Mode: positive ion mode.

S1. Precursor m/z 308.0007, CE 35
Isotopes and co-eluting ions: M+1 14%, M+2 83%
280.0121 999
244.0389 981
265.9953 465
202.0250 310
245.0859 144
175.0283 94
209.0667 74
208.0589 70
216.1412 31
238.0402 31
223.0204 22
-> Reads as inorganic or metal-containing ion. This scan alone may not settle the call. RT = 3367 s

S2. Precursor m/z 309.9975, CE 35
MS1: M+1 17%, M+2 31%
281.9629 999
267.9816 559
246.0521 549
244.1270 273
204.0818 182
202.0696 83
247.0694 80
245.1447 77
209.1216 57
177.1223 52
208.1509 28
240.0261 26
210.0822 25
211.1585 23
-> Reads as inorganic or metal-containing ion. This scan alone may not settle the call. RT = 3367 s

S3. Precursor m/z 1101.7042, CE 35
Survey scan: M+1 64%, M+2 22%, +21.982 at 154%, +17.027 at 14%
665.2776 999 C34H41N4O10+
647.4230 286
1083.7250 268
485.3274 188
1043.5443 153
486.4016 104
607.3787 99
339.2163 62
892.3887 44
988.5232 43
970.3171 37
891.4572 35
632.2620 35
504.3700 32
357.2792 31
745.3074 28
637.3127 26
514.2908 26
598.2075 25
834.4810 23
391.2402 22
873.6797 20
-> [M+H]+ of C60H92N8O11; a weak lead is Aureobasidin A, CCC(C)C1NC(=O)C2CCCN2C(=O)C(Cc2ccccc2)N(C)C(=O)C(Cc2ccccc2)NC(=O)C(C(C)C)N(C)C(=O)C(C(C)CC)OC(=O)C(C(C)(C)O)N(C)C(=O)C(CC(C)C)NC(=O)C(C(C)C)N(C)C1=O or something close to it. Likely class: Peptidomimetics. This scan alone may not settle the call. RT = 3367 s.
Ranked candidates for C60H92N8O11 [M+H]+: Aureobasidin A, CCC(C)C1NC(=O)C2CCCN2C(=O)C(Cc2ccccc2)N(C)C(=O)C(Cc2ccccc2)NC(=O)C(C(C)C)N(C)C(=O)C(C(C)CC)OC(=O)C(C(C)(C)O)N(C)C(=O)C(CC(C)C)NC(=O)C(C(C)C)N(C)C1=O (52%) | CCC(C)C1OC(=O)C(C(C)(C)O)N(C)C(=O)C(CC(C)C)NC(=O)C(C(C)C)N(C)C(=O)C(CC(C)C)NC(=O)C2CCCN2C(=O)C(Cc2ccccc2)N(C)C(=O)C(Cc2ccccc2)NC(=O)C(C(C)C)N(C)C1=O (9%) | CCC(C)C1NC(=O)C2CCCN2C(=O)C(Cc2ccccc2)N(C)C(=O)C(Cc2ccccc2)NC(=O)C(C(C)C)N(C)C(=O)C(C(C)CC)OC(=O)C(C(O)CC)N(C)C(=O)C(CC(C)C)NC(=O)C(C(C)C)N(C)C1=O (5%) | CCC(C)C1N=C(O)C2CCCN2C(=O)C(C(O)c2ccccc2)N(C)C(=O)C(Cc2ccccc2)N=C(O)C(C(C)C)N(C)C(=O)C(C(C)CC)OC(=O)C(C(C)C)N(C)C(=O)C(CC(C)C)N=C(O)C(C(C)C)N(C)C1=O (4%) | something else (30%)

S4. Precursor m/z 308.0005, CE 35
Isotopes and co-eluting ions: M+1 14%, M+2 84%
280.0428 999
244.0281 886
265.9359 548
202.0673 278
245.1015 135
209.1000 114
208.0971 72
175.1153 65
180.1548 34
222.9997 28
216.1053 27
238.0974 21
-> Reads as inorganic or metal-containing ion. This scan alone may not settle the call. RT = 3368 s

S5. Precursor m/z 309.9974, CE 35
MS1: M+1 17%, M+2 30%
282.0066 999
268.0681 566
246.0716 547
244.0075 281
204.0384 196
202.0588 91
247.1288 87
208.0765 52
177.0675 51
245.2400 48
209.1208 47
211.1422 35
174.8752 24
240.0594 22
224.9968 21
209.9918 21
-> Reads as inorganic or metal-containing ion. This scan alone may not settle the call. RT = 3368 s

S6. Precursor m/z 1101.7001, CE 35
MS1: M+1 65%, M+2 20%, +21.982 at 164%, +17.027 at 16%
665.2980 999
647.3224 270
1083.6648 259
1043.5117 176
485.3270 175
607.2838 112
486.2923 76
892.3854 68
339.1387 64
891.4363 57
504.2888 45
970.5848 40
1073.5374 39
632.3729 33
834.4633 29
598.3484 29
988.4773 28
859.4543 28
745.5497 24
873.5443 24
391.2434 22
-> [M+H]+ of C60H92N8O11; a weak lead is Aureobasidin A, CCC(C)C1NC(=O)C2CCCN2C(=O)C(Cc2ccccc2)N(C)C(=O)C(Cc2ccccc2)NC(=O)C(C(C)C)N(C)C(=O)C(C(C)CC)OC(=O)C(C(C)(C)O)N(C)C(=O)C(CC(C)C)NC(=O)C(C(C)C)N(C)C1=O or something close to it. RT = 3369 s.
Ranked candidates for C60H92N8O11 [M+H]+: Aureobasidin A, CCC(C)C1NC(=O)C2CCCN2C(=O)C(Cc2ccccc2)N(C)C(=O)C(Cc2ccccc2)NC(=O)C(C(C)C)N(C)C(=O)C(C(C)CC)OC(=O)C(C(C)(C)O)N(C)C(=O)C(CC(C)C)NC(=O)C(C(C)C)N(C)C1=O (57%) | something else (43%)

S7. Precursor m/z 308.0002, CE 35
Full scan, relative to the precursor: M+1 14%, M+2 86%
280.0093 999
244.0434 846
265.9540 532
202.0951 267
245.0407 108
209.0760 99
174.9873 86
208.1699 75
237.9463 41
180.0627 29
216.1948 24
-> Reads as inorganic or metal-containing ion. This scan alone may not settle the call. RT = 3370 s

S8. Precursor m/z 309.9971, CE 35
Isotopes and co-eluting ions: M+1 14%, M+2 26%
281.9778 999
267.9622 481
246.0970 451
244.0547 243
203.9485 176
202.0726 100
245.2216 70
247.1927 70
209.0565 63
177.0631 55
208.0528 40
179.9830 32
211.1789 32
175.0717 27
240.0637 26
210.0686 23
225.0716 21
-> Reads as inorganic or metal-containing ion. This scan alone may not settle the call. RT = 3370 s

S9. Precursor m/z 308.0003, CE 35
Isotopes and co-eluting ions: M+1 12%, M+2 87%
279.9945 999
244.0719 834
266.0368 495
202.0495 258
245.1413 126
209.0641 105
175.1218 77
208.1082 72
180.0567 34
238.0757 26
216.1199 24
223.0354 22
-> Reads as inorganic or metal-containing ion. This scan alone may not settle the call. RT = 3372 s

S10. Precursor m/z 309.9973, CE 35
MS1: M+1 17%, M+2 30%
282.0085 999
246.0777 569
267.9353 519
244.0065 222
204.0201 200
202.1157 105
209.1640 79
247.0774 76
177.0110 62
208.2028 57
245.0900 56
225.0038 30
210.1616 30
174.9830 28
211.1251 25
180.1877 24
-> Reads as inorganic or metal-containing ion. This scan alone may not settle the call. RT = 3372 s

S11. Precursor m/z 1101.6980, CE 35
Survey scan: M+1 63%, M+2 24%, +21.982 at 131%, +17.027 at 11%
665.2377 999 C30H33N8O10+
647.3254 291
1083.6675 285
485.2589 188
1043.3279 166
891.5002 98 C46H67N8O10+
607.4376 71
486.2584 67
970.5157 56
339.2574 50
892.4901 48
988.4841 42
632.2184 40
745.3794 39
504.4393 38
536.2511 31
391.2507 30
1073.6108 28
874.9940 26
637.3529 26
833.9625 23
372.2487 23
859.2094 22
357.2194 22
514.3381 20
-> [M+H]+ of C60H92N8O11; a weak lead is Aureobasidin A, CCC(C)C1NC(=O)C2CCCN2C(=O)C(Cc2ccccc2)N(C)C(=O)C(Cc2ccccc2)NC(=O)C(C(C)C)N(C)C(=O)C(C(C)CC)OC(=O)C(C(C)(C)O)N(C)C(=O)C(CC(C)C)NC(=O)C(C(C)C)N(C)C1=O or something close to it. This scan alone may not settle the call. RT = 3372 s.
Ranked candidates for C60H92N8O11 [M+H]+: Aureobasidin A, CCC(C)C1NC(=O)C2CCCN2C(=O)C(Cc2ccccc2)N(C)C(=O)C(Cc2ccccc2)NC(=O)C(C(C)C)N(C)C(=O)C(C(C)CC)OC(=O)C(C(C)(C)O)N(C)C(=O)C(CC(C)C)NC(=O)C(C(C)C)N(C)C1=O (52%) | CCC(C)C1OC(=O)C(C(C)(C)O)N(C)C(=O)C(CC(C)C)NC(=O)C(C(C)C)N(C)C(=O)C(CC(C)C)NC(=O)C2CCCN2C(=O)C(Cc2ccccc2)N(C)C(=O)C(Cc2ccccc2)NC(=O)C(C(C)C)N(C)C1=O (3%) | something else (45%)

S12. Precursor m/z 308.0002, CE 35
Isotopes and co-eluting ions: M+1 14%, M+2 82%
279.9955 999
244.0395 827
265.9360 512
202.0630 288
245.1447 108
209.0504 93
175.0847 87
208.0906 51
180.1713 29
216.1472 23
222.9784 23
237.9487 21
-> Reads as inorganic or metal-containing ion. This scan alone may not settle the call. RT = 3373 s

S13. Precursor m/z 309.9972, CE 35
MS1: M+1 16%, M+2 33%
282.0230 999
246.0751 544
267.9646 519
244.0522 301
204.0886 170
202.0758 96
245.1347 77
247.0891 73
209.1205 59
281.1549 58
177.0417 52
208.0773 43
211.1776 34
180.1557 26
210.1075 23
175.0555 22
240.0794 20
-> Reads as inorganic or metal-containing ion. This scan alone may not settle the call. RT = 3373 s

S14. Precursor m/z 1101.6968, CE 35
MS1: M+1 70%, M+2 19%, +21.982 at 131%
665.2641 999
647.2923 319
1083.6984 298
485.2885 193
1043.6085 174 C56H83N8O11+ loss of C4H10
607.3175 97
486.2313 87
891.4353 87
970.3546 58
892.3724 53
339.1759 49
504.2417 47
988.5508 40
391.3027 31
598.3317 29
536.3051 28
632.4003 28
1073.5691 27
712.3625 25
875.4441 25
372.1646 22
859.4159 22
514.2171 21
745.1331 21
1042.8633 21
-> [M+H]+ of C60H92N8O11; a weak lead is Aureobasidin A, CCC(C)C1NC(=O)C2CCCN2C(=O)C(Cc2ccccc2)N(C)C(=O)C(Cc2ccccc2)NC(=O)C(C(C)C)N(C)C(=O)C(C(C)CC)OC(=O)C(C(C)(C)O)N(C)C(=O)C(CC(C)C)NC(=O)C(C(C)C)N(C)C1=O or something close to it. This scan alone may not settle the call. RT = 3374 s.
Ranked candidates for C60H92N8O11 [M+H]+: Aureobasidin A, CCC(C)C1NC(=O)C2CCCN2C(=O)C(Cc2ccccc2)N(C)C(=O)C(Cc2ccccc2)NC(=O)C(C(C)C)N(C)C(=O)C(C(C)CC)OC(=O)C(C(C)(C)O)N(C)C(=O)C(CC(C)C)NC(=O)C(C(C)C)N(C)C1=O (52%) | CCC(C)C1OC(=O)C(C(C)(C)O)N(C)C(=O)C(CC(C)C)NC(=O)C(C(C)C)N(C)C(=O)C(CC(C)C)NC(=O)C2CCCN2C(=O)C(Cc2ccccc2)N(C)C(=O)C(Cc2ccccc2)NC(=O)C(C(C)C)N(C)C1=O (10%) | CCC(C)C1N=C(O)C2CCCN2C(=O)C(C(O)c2ccccc2)N(C)C(=O)C(Cc2ccccc2)N=C(O)C(C(C)C)N(C)C(=O)C(C(C)CC)OC(=O)C(C(C)C)N(C)C(=O)C(CC(C)C)N=C(O)C(C(C)C)N(C)C1=O (4%) | CCC(C)C1NC(=O)C2CCCN2C(=O)C(Cc2ccccc2)N(C)C(=O)C(Cc2ccccc2)NC(=O)C(C(C)C)N(C)C(=O)C(C(C)CC)OC(=O)C(C(O)CC)N(C)C(=O)C(CC(C)C)NC(=O)C(C(C)C)N(C)C1=O (4%) | CCC(C)C1NC(=O)C2CCCN2C(=O)C(Cc2ccccc2)N(C)C(=O)C(Cc2ccccc2)NC(=O)C(C(C)C)N(C)C(=O)C(C(C)CC)OC(=O)C(C(C)CO)N(C)C(=O)C(CC(C)C)NC(=O)C(C(C)C)N(C)C1=O (3%) | something else (27%)

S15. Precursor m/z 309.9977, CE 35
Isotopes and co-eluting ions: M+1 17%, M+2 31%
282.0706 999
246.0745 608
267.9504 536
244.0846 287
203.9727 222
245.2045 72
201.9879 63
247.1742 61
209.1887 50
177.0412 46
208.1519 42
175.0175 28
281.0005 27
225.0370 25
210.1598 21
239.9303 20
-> Reads as inorganic or metal-containing ion. This scan alone may not settle the call. RT = 3375 s

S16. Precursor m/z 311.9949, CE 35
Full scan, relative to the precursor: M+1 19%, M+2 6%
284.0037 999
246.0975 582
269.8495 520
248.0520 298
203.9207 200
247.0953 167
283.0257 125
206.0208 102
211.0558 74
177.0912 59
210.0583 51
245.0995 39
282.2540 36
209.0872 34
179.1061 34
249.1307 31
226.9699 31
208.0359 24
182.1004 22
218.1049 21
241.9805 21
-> Reads as inorganic or metal-containing ion. This scan alone may not settle the call. RT = 3376 s

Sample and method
Species named by the depositors: Brassica oleracea var. capitata
Acquired on: LTQ-FT (Thermo Fisher Scientific)
This injection: organism: Brassica oleracea var. capitata; tissue: leaf; cultivar: YR Tenkuu
Study: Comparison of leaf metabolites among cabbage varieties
